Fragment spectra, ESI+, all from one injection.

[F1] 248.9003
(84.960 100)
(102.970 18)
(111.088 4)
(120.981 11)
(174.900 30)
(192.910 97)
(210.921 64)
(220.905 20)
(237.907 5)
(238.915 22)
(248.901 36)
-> Likely inorganic or metal-containing ion. (p = 0.80). Eluted at 0.2 min.

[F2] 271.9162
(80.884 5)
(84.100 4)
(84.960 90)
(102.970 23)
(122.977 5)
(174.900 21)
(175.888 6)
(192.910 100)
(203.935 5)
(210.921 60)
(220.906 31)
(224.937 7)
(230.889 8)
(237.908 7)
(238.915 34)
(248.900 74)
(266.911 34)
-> Likely inorganic or metal-containing ion. (p = 0.80). Eluted at 0.2 min.

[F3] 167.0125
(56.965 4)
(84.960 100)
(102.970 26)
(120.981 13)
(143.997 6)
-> Probably not a sample metabolite as such: calcium adduct ion, CaC5H7N2O2+. (p = 0.89). Eluted at 0.2 min.

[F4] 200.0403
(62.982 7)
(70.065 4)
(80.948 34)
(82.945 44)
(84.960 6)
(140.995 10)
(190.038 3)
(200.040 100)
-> Likely inorganic or metal-containing ion. (p = 0.80). Eluted at 0.2 min.

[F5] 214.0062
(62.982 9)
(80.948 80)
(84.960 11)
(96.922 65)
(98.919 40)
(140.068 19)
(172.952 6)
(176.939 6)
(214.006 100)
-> Likely inorganic or metal-containing ion. (p = 0.80). Eluted at 0.3 min.

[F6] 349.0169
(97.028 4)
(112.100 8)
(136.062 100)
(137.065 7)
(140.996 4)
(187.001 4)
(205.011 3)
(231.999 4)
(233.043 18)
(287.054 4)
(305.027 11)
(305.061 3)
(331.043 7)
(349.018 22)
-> Precursor loses CO2 to 305.027. Eluted at 0.4 min.

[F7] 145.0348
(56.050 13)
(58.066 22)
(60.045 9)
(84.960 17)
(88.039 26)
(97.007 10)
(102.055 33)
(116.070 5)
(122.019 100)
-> Unassigned. Eluted at 0.7 min.

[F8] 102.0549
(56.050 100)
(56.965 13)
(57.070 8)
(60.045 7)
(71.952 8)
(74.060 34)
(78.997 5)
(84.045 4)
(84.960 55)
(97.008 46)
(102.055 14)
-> Likely formula C4H7NO2 ([M+H]+, ion C4H8NO2+). Likely class: Carboxylic acids and derivatives. (p = 0.78). Eluted at 1.0 min.
Possible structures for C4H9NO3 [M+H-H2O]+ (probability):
  0.16 threonine, CC(O)C(N)C(=O)O
  0.84 not listed
Peak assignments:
  m/z 102.055 C4H8NO2+ (precursor)
  m/z 74.060 C3H8NO+ (CO lost)
  m/z 60.045 C2H6NO+ (C2H2O lost)
  m/z 56.050 C3H6N+ (CH2O2 lost)

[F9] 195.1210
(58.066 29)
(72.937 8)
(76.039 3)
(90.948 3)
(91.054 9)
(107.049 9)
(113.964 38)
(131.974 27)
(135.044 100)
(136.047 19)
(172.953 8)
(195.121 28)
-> Likely formula C11H16NO2 ([M]+, ion C11H16NO2+). The selected precursor is its M+1 isotope peak. (p = 0.74). Eluted at 2.1 min.

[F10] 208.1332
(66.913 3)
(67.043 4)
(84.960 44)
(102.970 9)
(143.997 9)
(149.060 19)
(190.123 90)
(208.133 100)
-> Composition C12H18NO2+; not identified further. A better scan would help confirm this. (p = 0.96). Eluted at 2.2 min.
Peak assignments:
  m/z 208.133 C12H18NO2+ (precursor)
  m/z 190.123 C12H16NO+ (H2O lost)
  m/z 149.060 C9H9O2+ (C3H9N lost)

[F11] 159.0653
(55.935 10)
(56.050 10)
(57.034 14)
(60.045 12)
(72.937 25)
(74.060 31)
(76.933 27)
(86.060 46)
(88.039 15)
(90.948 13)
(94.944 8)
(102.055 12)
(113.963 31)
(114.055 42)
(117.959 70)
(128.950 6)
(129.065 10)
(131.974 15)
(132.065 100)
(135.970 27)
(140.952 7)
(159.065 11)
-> Likely inorganic or metal-containing ion. A better scan would help confirm this. (p = 0.77). Eluted at 2.2 min.

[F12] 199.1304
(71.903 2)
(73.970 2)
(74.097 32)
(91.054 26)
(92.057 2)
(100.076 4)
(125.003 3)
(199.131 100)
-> Tentative composition C14H16N+. The selected precursor is its M+1 isotope peak. Eluted at 2.8 min.

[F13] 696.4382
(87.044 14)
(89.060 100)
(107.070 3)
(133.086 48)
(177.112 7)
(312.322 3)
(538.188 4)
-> [M+NH4]+ of C30H62O16, probably HO-PEG15-OH, OCCOCCOCCOCCOCCOCCOCCOCCOCCOCCOCCOCCOCCOCCOCCO. Likely class: Organooxygen compounds. (p = 0.89). Eluted at 3.2 min.
Possible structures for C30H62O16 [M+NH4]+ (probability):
  0.89 HO-PEG15-OH, OCCOCCOCCOCCOCCOCCOCCOCCOCCOCCOCCOCCOCCOCCOCCO
  0.11 not listed
Peak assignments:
  m/z 177.112 C8H17O4+ (piece *CCOCCOCCOCCO)
  m/z 133.086 C6H13O3+ (piece *CCOCCOCCO)
  m/z 89.060 C4H9O2+ (piece *CCOCCO)
  m/z 87.044 C4H7O2+

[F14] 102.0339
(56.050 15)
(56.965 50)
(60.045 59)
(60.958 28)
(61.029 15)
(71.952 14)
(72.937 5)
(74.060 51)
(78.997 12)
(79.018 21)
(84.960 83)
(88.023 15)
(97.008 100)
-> Unknown. Eluted at 3.2 min.

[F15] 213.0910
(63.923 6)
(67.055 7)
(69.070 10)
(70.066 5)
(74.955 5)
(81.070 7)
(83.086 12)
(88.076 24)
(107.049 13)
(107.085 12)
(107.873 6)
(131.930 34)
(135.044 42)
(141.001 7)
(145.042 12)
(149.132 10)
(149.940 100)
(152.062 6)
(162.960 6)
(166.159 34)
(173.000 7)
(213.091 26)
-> Tentative composition C14H13O2+. A better scan would help confirm this. Some main peaks are unassigned, so the spectrum may be mixed. Eluted at 3.9 min.

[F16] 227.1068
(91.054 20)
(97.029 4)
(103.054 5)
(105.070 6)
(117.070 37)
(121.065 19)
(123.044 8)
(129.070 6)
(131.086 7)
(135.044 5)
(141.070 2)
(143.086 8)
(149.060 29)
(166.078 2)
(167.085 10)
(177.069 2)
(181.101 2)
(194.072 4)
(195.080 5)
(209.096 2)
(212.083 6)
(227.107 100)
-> Tentatively Pinosylvin methyl ether, COc1cc(O)cc(C=Cc2ccccc2)c1 (C15H14O2, [M+H]+). Likely class: Stilbenes. (p = 0.65). Eluted at 4.4 min.
Possible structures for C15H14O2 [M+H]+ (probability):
  0.65 Pinosylvin methyl ether, COc1cc(O)cc(C=Cc2ccccc2)c1
  0.04 C=C1C(OC)=CC(=O)C1C=Cc1ccccc1
  0.03 5-methoxy-2-[(E)-2-phenylethenyl]phenol, COc1ccc(C=Cc2ccccc2)c(O)c1
  0.28 not listed
Peak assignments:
  m/z 227.107 C15H15O2+ (precursor)
  m/z 212.083 C14H12O2+•
  m/z 209.096 C15H13O+ (H2O lost)
  m/z 195.080 C14H11O+ (CH4O lost)
  m/z 194.072 C14H10O+•
  m/z 181.101 C14H13+ (CH2O2 lost)
  m/z 177.069 C14H9+ (CH6O2 lost)
  m/z 167.085 C13H11+ (C2H4O2 lost)
  m/z 149.060 C9H9O2+ (C6H6 lost)
  m/z 143.086 C11H11+ (C4H4O2 lost)
  m/z 141.070 C11H9+ (C4H6O2 lost)
  m/z 135.044 C8H7O2+ (C7H8 lost)
  m/z 131.086 C10H11+ (C5H4O2 lost)
  m/z 129.070 C10H9+ (C5H6O2 lost)
  m/z 123.044 C7H7O2+
  m/z 121.065 C8H9O+
  m/z 117.070 C9H9+
  m/z 105.070 C8H9+
  m/z 103.054 C8H7+
  m/z 97.029 C5H5O2+
  m/z 91.054 C7H7+

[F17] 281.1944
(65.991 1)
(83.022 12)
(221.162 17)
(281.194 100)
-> Tentative composition C12H26N4NaO2+. Likely class: Carboxylic acids and derivatives. (p = 0.64). Eluted at 4.5 min.
Peak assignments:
  m/z 281.194 C12H26N4NaO2+ (precursor)
  m/z 221.162 C11H22N2NaO+ (CH4N2O lost)

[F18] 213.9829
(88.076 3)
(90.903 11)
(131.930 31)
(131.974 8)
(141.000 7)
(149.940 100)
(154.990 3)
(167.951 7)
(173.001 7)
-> Likely inorganic or metal-containing ion. (p = 0.80). Eluted at 4.8 min.

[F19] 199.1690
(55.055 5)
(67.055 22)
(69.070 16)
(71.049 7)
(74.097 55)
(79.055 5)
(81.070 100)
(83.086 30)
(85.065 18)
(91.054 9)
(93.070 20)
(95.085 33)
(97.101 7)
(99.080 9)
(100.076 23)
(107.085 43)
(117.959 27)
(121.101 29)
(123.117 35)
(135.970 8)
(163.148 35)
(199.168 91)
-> Likely formula C12H22O2 ([M+H]+, ion C12H23O2+). (p = 0.87). Eluted at 4.9 min.
Peak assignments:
  m/z 199.168 C12H23O2+ (precursor)
  m/z 163.148 C12H19+ (2 H2O lost)
  m/z 123.117 C9H15+ (C3H8O2 lost)
  m/z 121.101 C9H13+ (C3H10O2 lost)
  m/z 107.085 C8H11+ (C4H12O2 lost)
  m/z 99.080 C6H11O+
  m/z 97.101 C7H13+
  m/z 95.085 C7H11+
  m/z 93.070 C7H9+
  m/z 91.054 C7H7+
  m/z 85.065 C5H9O+
  m/z 83.086 C6H11+
  m/z 81.070 C6H9+
  m/z 79.055 C6H7+
  m/z 71.049 C4H7O+
  m/z 69.070 C5H9+
  m/z 67.055 C5H7+
  m/z 55.055 C4H7+

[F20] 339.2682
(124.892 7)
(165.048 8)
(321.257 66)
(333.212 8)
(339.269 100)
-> Composition C24H35O+; not identified further. A better scan would help confirm this. (p = 0.96). Eluted at 5.1 min.
Peak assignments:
  m/z 339.269 C24H35O+ (precursor)
  m/z 321.257 C24H33+ (H2O lost)

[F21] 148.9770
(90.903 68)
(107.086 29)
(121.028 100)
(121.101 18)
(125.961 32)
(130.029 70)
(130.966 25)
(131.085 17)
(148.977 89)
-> Likely inorganic or metal-containing ion. (p = 0.80). Eluted at 5.2 min.

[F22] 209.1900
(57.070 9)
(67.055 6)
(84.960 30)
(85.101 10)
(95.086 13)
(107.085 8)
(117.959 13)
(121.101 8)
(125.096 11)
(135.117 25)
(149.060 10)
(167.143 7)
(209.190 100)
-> Composition C14H25O+; not identified further. (p = 1.00). Eluted at 5.3 min.
Possible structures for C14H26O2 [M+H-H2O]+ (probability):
  0.30 2,4,7,9-Tetramethyl-5-decyne-4,7-diol, CC(C)CC(C)(O)C#CC(C)(O)CC(C)C
  0.70 not listed
Peak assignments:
  m/z 209.190 C14H25O+ (precursor)
  m/z 167.143 C11H19O+ (C3H6 lost)
  m/z 135.117 C10H15+ (C4H10O lost)
  m/z 125.096 C8H13O+ (C6H12 lost)
  m/z 121.101 C9H13+ (C5H12O lost)
  m/z 107.085 C8H11+
  m/z 95.086 C7H11+
  m/z 85.101 C6H13+
  m/z 67.055 C5H7+
  m/z 57.070 C4H9+

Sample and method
Organism: Rattus norvegicus
MS platform: Q Exactive
Preparation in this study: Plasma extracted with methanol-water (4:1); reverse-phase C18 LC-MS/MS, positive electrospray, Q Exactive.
This injection: extract: methanol-water (4:1); latitude and longitude as deposited: 40.10 N, 102.50 W; material: blood plasma; strain: Sprague-Dawley; light cycle: normal light-dark; treatment: control diet; time: day 60; method: C18 reverse phase, positive mode, Q Exactive
Dataset: ONR Primary - Rat - plasma
